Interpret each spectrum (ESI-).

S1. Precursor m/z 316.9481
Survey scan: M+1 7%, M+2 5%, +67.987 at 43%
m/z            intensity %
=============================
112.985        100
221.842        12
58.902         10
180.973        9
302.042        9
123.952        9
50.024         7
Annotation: Reads as salt cluster ion (C5H5O10Na4-). RT 13.1 min. Collision energy 35.

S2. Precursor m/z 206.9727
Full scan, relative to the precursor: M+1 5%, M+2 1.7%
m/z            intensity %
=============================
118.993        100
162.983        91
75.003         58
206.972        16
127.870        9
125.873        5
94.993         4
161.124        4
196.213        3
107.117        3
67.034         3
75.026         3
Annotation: Likely inorganic or metal-containing ion. A better scan would help confirm this. RT 13.2 min. Collision energy 35.

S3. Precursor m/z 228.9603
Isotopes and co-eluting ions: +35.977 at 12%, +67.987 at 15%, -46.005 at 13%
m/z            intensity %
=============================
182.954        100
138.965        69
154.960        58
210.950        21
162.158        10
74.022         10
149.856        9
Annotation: Likely inorganic or metal-containing ion. RT 13.2 min. Collision energy 35.

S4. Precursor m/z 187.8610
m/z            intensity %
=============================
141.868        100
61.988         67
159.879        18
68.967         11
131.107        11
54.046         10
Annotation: Likely inorganic or metal-containing ion. A better scan would help confirm this. RT 13.2 min. Collision energy 35.

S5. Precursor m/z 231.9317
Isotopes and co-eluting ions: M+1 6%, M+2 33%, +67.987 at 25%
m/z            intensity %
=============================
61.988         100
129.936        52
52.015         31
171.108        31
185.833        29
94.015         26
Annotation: Likely inorganic or metal-containing ion. A better scan would help confirm this. RT 13.2 min. Collision energy 35.

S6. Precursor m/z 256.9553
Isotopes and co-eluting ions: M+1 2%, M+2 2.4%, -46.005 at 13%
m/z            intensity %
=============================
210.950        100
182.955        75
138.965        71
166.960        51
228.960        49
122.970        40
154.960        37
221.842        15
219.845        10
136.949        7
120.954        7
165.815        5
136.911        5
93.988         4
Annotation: Likely inorganic or metal-containing ion. RT 13.2 min. Collision energy 35.

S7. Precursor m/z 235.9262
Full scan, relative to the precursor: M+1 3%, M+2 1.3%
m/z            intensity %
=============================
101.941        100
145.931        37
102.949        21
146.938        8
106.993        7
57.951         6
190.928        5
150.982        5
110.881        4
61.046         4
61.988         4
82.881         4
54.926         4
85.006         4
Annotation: Likely inorganic or metal-containing ion. RT 13.2 min. Collision energy 35.

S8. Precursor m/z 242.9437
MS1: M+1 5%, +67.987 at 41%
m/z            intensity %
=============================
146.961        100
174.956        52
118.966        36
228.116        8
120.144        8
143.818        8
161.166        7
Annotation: Likely inorganic or metal-containing ion. A better scan would help confirm this. RT 13.2 min. Collision energy 35.

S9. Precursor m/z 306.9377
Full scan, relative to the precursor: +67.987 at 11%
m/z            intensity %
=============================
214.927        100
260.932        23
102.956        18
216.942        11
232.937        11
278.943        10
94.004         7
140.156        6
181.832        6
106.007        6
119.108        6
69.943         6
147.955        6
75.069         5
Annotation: Likely inorganic or metal-containing ion. RT 13.2 min. Collision energy 35.

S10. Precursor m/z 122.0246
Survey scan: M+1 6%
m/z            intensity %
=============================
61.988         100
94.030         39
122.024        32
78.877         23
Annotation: Ion formula C6H4NO2-; adduct and structure open. A better scan would help confirm this. Some main peaks are unassigned, so the spectrum may be mixed. RT 13.2 min. Collision energy 35.

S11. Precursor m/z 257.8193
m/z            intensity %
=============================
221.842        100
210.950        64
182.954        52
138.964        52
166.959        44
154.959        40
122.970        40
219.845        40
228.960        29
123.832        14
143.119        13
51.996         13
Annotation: Likely inorganic or metal-containing ion. RT 13.2 min. Collision energy 35.

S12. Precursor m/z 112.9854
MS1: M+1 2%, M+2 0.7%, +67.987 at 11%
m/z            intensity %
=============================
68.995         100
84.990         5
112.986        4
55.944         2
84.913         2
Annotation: Tentatively Trifluoroacetic acid, O=C(O)C(F)(F)F (C2HF3O2, [M-H]-). RT 13.2 min. Collision energy 35.
Candidates for C2HF3O2 [M-H]-, with the chance of each: Trifluoroacetic acid, O=C(O)C(F)(F)F, p=0.60 | other, p=0.40
Peaks: 112.986 C2F3O2- precursor | 84.990 CF3O- loss of CO | 68.995 CF3- loss of CO2

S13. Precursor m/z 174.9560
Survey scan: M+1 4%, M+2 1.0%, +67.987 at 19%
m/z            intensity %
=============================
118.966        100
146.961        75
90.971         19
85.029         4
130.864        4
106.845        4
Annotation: Reads as calcium adduct ion (CaC3H3O6-). RT 13.2 min. Collision energy 35.

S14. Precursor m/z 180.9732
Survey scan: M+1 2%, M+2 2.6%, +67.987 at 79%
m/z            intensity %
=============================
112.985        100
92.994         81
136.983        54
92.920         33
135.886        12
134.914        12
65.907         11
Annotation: Likely inorganic or metal-containing ion. RT 13.2 min. Collision energy 35.

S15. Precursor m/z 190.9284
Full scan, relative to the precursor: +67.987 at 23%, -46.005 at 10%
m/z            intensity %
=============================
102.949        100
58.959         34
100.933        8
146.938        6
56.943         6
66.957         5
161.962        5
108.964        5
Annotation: Likely inorganic or metal-containing ion. RT 13.2 min. Collision energy 35.

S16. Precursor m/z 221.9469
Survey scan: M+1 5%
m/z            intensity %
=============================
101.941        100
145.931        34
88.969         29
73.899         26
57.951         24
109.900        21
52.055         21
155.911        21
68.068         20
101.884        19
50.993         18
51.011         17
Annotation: Likely inorganic or metal-containing ion. RT 13.2 min. Collision energy 35.

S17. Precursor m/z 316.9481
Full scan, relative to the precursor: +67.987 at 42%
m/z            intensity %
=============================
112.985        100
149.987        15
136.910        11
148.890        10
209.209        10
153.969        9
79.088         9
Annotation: Likely inorganic or metal-containing ion. RT 13.2 min. Collision energy 35.

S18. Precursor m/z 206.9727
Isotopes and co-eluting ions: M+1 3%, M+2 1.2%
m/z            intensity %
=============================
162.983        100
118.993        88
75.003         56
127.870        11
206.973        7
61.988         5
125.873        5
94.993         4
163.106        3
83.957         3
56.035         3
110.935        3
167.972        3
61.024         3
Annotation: Likely inorganic or metal-containing ion. A better scan would help confirm this. RT 13.2 min. Collision energy 35.

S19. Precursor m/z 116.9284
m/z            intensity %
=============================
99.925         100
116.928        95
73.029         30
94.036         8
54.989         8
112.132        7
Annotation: Likely inorganic or metal-containing ion. A better scan would help confirm this. RT 13.2 min. Collision energy 35.

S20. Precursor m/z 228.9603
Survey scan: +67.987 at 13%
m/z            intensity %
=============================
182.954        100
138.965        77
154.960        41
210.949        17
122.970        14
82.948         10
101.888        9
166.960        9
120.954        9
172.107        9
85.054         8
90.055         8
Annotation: Likely inorganic or metal-containing ion. RT 13.2 min. Collision energy 35.

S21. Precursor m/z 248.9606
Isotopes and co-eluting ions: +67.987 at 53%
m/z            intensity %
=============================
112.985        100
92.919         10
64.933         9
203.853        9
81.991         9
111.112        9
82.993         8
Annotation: Likely inorganic or metal-containing ion. RT 13.2 min. Collision energy 35.

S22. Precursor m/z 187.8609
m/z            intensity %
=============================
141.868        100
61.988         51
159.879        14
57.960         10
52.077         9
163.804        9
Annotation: Likely inorganic or metal-containing ion. A better scan would help confirm this. RT 13.3 min. Collision energy 35.

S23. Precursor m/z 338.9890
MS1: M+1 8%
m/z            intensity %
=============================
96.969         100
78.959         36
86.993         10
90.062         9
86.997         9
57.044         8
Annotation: Ion formula probably C6H13O12P2-. RT 13.3 min. Collision energy 35.
Candidates for C6H14O12P2 [M-H]-, with the chance of each: 1,6-di-O-phosphono-fructose, O=C(COP(=O)(O)O)C(O)C(O)C(O)COP(=O)(O)O, p=0.14 | Fructose 2,6-bisphosphate, O=P(O)(O)OCC1OC(CO)(OP(=O)(O)O)C(O)C1O, p=0.08 | Glucose-1,6-diphosphate, O=P(O)(O)OCC1OC(OP(=O)(O)O)C(O)C(O)C1O, p=0.08 | Fosfructose, O=P(O)(O)OCC1OC(O)(COP(=O)(O)O)C(O)C1O, p=0.07 | Inositol 3,4-bisphosphate, O=P(O)(O)OC1C(O)C(O)C(O)C(O)C1OP(=O)(O)O, p=0.03 | other, p=0.60
Peaks: 96.969 H2O4P- | 78.959 O3P-

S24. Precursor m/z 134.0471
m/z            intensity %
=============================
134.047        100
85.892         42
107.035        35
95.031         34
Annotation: Ion formula probably C5H4N5-. RT 13.3 min. Collision energy 35.

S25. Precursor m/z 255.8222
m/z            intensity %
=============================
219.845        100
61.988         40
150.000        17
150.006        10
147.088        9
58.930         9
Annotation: Likely inorganic or metal-containing ion. A better scan would help confirm this. RT 13.3 min. Collision energy 35.

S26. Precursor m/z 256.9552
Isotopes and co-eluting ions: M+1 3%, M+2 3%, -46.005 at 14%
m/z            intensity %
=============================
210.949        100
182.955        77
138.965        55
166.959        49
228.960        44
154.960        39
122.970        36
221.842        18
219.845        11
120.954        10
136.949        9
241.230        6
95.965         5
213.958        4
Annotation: Likely inorganic or metal-containing ion. RT 13.3 min. Collision energy 35.

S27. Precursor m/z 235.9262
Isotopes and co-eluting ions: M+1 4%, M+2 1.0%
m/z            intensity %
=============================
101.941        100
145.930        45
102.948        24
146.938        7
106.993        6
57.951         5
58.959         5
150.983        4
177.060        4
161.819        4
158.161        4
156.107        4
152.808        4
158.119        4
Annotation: Likely inorganic or metal-containing ion. RT 13.3 min. Collision energy 35.

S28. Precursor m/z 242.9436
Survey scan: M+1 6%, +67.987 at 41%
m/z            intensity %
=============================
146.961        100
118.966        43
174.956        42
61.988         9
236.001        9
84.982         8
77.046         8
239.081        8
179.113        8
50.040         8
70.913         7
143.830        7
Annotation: Likely inorganic or metal-containing ion. A better scan would help confirm this. RT 13.3 min. Collision energy 35.

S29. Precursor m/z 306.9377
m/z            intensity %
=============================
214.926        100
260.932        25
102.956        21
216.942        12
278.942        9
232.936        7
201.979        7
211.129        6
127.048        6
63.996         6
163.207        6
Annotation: Likely inorganic or metal-containing ion. RT 13.3 min. Collision energy 35.

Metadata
Sample origin: Vibrio cholerae
MS platform: Thermo Fusion Orbitrap
Study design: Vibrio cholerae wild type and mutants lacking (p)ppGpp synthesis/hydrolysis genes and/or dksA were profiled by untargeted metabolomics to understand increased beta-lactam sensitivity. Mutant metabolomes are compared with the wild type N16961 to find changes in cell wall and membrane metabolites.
Material: bacterial cells
Method: rp neg
Strain: N16961 background
Study: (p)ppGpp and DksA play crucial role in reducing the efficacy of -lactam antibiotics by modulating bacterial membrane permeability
